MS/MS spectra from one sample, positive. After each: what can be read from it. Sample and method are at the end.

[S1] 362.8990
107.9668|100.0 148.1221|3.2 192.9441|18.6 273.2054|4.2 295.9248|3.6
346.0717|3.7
Reads as inorganic or metal-containing ion. Elutes at 21.9 min. Energy setting: 30.

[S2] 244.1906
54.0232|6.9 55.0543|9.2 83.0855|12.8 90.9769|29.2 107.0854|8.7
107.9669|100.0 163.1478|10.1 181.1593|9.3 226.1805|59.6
Ion C13H26NO3+, likely [M+H]+ of C13H25NO3; structure open. Much of the strong signal is not assigned to this ion. Elutes at 21.9 min. Energy setting: 30.

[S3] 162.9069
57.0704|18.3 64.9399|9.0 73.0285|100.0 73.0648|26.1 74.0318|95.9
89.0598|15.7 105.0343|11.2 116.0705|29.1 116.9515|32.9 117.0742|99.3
No annotation. The spectrum may be mixed. Elutes at 21.9 min. Energy setting: 30.

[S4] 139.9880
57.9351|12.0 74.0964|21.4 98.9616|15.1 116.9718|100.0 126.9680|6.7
Reads as inorganic or metal-containing ion. Elutes at 21.9 min. Energy setting: 30.

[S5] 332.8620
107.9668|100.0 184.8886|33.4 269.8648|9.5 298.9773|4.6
Reads as inorganic or metal-containing ion. Elutes at 21.9 min. Energy setting: 30.

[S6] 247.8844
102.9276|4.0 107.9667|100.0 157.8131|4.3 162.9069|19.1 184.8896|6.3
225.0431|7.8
Reads as inorganic or metal-containing ion. Elutes at 21.9 min. Energy setting: 30.

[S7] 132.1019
72.0807|79.0[C4H10N+] 86.0970|47.4[C5H12N+] 89.0428|38.5 115.0751|100.0[C6H11O2+] 122.0195|63.5
132.1017|57.2[precursor]
Ion C6H14NO2+, likely [M+H]+ of C6H13NO2; structure open. The spectrum may be mixed. Elutes at 21.9 min. Energy setting: 30.
Structure candidates for C6H13NO2 [M+H]+, most likely first: 4-amino-3-hydroxyhexan-2-one, CCC(N)C(O)C(C)=O: 28%; N-(1-methoxybutyl)formamide, CCCC(NC=O)OC: 12%; [(1R)-1-(methylamino)propyl] acetate, CCC(NC)OC(C)=O: 10%; (2-amino-2-methylpropyl) acetate, CC(=O)OCC(C)(C)N: 4%; not listed: 46%

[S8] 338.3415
55.0547|8.8[C4H7+] 57.0702|16.9[C4H9+] 69.0700|18.6[C5H9+] 71.0856|10.0[C5H11+] 83.0859|23.6[C6H11+]
95.0857|10.1[C7H11+] 97.1014|12.1[C7H13+] 303.3037|14.2 321.3140|25.9 338.3417|100.0[precursor]
Tentatively the lipid FA 22:1 amide (C22H43NO, [M+H]+). Elutes at 21.8 min. Energy setting: 30.

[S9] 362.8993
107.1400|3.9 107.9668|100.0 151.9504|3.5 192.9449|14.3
Reads as inorganic or metal-containing ion. Elutes at 21.9 min. Energy setting: 30.

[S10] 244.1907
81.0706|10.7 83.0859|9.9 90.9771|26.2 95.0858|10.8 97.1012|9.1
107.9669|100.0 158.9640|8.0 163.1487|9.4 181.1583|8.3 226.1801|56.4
Ion C13H26NO3+, likely [M+H]+ of C13H25NO3; structure open. Much of the strong signal is not assigned to this ion. Elutes at 21.8 min. Energy setting: 30.

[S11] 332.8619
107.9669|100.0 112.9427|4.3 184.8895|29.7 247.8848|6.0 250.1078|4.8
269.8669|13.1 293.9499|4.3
Reads as inorganic or metal-containing ion. Elutes at 21.9 min. Energy setting: 30.

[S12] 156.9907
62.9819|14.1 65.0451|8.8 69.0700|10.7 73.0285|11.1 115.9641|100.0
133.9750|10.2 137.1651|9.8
Reads as inorganic or metal-containing ion. Elutes at 21.9 min. Energy setting: 30.

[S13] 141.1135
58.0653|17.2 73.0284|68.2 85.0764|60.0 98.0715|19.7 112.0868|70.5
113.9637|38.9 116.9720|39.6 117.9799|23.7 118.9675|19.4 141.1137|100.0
C6H12N4, seen as [M+H]+; assigned to Methenamine, C1N2CN3CN1CN(C2)C3. The spectrum may be mixed. Elutes at 21.9 min. Energy setting: 30.

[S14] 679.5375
60.0447|5.2[C2H6NO+] 67.0544|3.9 81.0703|5.5[C6H9+] 95.0856|6.8[C7H11+] 107.9671|4.2
308.2950|5.5[C20H38NO+] 312.2889|4.6[C19H38NO2+] 326.3025|4.2 520.5070|5.9 538.5201|100.0[C34H68NO3+]
Tentatively the lipid PE-Cer 34:0;O3 (C36H75N2O7P, [M+H]+). Elutes at 21.9 min. Energy setting: 30.

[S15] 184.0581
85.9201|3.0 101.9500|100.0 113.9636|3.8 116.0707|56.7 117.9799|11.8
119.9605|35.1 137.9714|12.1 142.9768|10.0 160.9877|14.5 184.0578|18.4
Reads as inorganic or metal-containing ion. Elutes at 21.9 min. Energy setting: 30.

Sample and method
MS platform: Thermo Q Exactive Orbitrap
Run type: pooled QC
This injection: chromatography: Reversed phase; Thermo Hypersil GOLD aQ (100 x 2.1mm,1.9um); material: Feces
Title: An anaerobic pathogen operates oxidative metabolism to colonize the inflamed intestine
